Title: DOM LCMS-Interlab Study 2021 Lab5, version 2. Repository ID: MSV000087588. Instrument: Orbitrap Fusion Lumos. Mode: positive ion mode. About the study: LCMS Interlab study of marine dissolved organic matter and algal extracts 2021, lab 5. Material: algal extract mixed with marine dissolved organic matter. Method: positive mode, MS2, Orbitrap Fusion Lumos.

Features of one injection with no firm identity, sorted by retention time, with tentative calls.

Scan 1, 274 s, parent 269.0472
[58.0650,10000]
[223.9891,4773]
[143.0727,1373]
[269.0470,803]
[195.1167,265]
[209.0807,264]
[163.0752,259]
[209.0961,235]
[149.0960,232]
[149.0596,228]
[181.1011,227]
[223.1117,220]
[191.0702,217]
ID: Mass differences fit C2H7N to 223.9891. By mass alone: 58.0650 C3H8N+. Formula candidates: C15H10ClN2O+ (score 0.25, explains 52%).

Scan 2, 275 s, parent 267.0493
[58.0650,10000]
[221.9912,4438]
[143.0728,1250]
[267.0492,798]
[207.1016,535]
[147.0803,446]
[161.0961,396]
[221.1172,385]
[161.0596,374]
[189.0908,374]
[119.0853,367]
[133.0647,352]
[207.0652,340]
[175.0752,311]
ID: Tentatively 5-Bromo-DMT, CN(C)CCc1c[nH]c2ccc(Br)cc12 or a related isomer (C12H15BrN2, [M+H]+). Class: Indoles and derivatives. Confidence 0.51.
Peak assignments: 58.0650 C3H8N+ | 143.0728 C10H9N+• | 221.9912 C10H9BrN+ loss of C2H7N | 267.0492 C12H16BrN2+ (precursor)
Ranked candidates for C12H15BrN2 [M+H]+: 0.35 5-Bromo-DMT, CN(C)CCc1c[nH]c2ccc(Br)cc12 | 0.05 2-(6-bromo-1H-indol-3-yl)-N,N-dimethylethanamine, CN(C)CCc1c[nH]c2cc(Br)ccc12 | 0.60 other

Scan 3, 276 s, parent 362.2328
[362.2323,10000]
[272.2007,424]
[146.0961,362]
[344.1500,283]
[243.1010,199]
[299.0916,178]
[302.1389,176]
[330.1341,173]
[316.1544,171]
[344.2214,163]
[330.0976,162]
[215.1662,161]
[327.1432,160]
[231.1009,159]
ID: Best ion formula, uncertain: C21H32NO4+. This scan alone may not settle the call.

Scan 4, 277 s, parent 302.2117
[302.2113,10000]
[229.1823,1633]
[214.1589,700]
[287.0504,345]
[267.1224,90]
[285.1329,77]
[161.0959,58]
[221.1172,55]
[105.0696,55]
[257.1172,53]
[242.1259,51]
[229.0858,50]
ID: Formula candidates: C19H28NO2+ (score 0.78, explains 55%). The first would be C19H27NO2 as [M+H]+.

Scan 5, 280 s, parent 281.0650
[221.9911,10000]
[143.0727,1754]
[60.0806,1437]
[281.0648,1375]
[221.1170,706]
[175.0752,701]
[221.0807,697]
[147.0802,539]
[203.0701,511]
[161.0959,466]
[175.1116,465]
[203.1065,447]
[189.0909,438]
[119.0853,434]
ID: C13H18BrN2+; most likely C13H18BrN2 as [M]+. No structure assigned. Confidence 0.81.
Peak assignments: 60.0806 C3H10N+ | 119.0853 C9H11+ | 143.0727 C10H9N+• | 221.9911 C10H9BrN+ loss of C3H9N | 281.0648 C13H18BrN2+ (precursor)
Ranked candidates for C13H18BrN2 [M]+: 0.16 2-(5-bromo-1H-indol-3-yl)ethyl-trimethylazanium, C[N+](C)(C)CCc1c[nH]c2ccc(Br)cc12 | 0.05 C[N+](C)(C)CCc1c[nH]c2cc(Br)ccc12 (in silico) | 0.79 other

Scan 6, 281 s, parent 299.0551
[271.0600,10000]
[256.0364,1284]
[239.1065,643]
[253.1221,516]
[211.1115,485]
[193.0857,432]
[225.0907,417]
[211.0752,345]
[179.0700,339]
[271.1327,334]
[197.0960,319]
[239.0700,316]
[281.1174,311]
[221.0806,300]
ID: C16H11O6+; most likely C16H10O6 as [M+H]+. No structure assigned. Confidence 0.85.
Peak assignments: 256.0364 C14H8O5+• | 271.0600 C15H11O5+ loss of CO

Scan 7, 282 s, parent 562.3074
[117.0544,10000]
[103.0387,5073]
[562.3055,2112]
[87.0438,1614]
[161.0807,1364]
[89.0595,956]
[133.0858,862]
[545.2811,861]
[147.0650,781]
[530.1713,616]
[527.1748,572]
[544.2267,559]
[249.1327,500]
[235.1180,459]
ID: Tentatively COC(=O)COCCOCCOCCOCCOCCOCCOCCOCCOCCOCC(=O)O (C23H44O14, [M+NH4]+). Confidence 0.60.
Peak assignments: 87.0438 C4H7O2+ | 89.0595 C4H9O2+ | 103.0387 C4H7O3+ | 117.0544 C5H9O3+ | 133.0858 C6H13O3+ | 147.0650 C6H11O4+ | 161.0807 C7H13O4+ | 235.1180 C10H19O6+ | 249.1327 C11H21O6+ | 545.2811 C23H45O14+ loss of NH3 | 562.3055 C23H48NO14+ (precursor)
Ranked candidates for C23H44O14 [M+NH4]+: 0.60 COC(=O)COCCOCCOCCOCCOCCOCCOCCOCCOCCOCC(=O)O | 0.40 other

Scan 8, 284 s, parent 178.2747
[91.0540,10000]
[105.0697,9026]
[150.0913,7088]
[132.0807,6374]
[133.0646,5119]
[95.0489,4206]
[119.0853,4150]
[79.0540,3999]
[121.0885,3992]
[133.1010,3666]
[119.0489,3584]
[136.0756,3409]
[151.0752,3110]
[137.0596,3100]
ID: Unassigned.
